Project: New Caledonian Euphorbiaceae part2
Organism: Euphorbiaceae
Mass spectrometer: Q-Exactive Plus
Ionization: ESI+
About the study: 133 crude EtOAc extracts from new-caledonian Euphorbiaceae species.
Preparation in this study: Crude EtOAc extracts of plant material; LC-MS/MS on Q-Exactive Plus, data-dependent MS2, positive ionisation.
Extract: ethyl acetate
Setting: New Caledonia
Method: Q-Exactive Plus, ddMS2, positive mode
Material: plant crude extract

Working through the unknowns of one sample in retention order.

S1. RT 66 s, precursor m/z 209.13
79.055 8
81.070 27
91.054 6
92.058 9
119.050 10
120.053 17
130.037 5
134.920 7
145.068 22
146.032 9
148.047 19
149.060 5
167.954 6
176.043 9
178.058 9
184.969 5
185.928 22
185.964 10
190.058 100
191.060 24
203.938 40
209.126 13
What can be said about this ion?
Small ions: 91.054 C7H7+, 81.070 C6H9+, 79.055 C6H7+. Formula: undetermined. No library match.

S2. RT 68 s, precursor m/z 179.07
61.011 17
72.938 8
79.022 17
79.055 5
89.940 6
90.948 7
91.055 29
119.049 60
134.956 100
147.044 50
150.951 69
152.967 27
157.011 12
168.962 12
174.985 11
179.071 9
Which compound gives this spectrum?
Small ions: 91.055 C7H7+. Often a marker: 91.055 (benzyl or tropylium); isomers are possible. Formula: undetermined. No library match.

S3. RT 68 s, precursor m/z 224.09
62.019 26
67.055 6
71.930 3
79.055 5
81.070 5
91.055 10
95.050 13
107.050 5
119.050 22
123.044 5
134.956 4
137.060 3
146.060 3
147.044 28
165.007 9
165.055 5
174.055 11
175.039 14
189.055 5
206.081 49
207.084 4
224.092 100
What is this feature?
Small ions: 123.044 C7H7O2+, 95.050 C6H7O+, 81.070 C6H9+, 79.055 C6H7+, 67.055 C5H7+. Formula: undetermined. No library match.

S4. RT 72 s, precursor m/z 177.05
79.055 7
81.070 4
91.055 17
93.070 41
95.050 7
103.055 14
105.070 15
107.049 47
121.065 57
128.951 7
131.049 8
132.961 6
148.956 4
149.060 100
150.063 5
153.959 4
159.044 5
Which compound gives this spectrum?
Small ions: 103.055 C8H7+, 91.055 C7H7+. Often a marker: 91.055 (benzyl or tropylium); isomers are possible. Formula: undetermined. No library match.

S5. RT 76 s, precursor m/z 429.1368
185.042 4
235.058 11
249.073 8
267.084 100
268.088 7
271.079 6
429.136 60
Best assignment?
Formula: undetermined. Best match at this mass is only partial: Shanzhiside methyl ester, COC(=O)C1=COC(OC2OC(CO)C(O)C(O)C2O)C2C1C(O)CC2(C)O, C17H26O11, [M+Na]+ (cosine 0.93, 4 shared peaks).

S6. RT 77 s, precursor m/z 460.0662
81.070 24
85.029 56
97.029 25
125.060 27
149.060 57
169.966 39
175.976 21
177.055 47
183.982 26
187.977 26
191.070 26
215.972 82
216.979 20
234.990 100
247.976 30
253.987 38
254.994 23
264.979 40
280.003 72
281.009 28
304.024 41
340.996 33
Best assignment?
Small ions: 125.060 C7H9O2+, 97.029 C5H5O2+, 85.029 C4H5O2+, 81.070 C6H9+. Formula: undetermined. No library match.

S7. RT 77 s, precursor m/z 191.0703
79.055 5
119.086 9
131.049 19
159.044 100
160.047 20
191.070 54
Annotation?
Small ions: 119.086 C9H11+, 79.055 C6H7+. Formula: undetermined. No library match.

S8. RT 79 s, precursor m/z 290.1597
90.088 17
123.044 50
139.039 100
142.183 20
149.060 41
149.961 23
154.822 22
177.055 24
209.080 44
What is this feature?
Formula: undetermined. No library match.
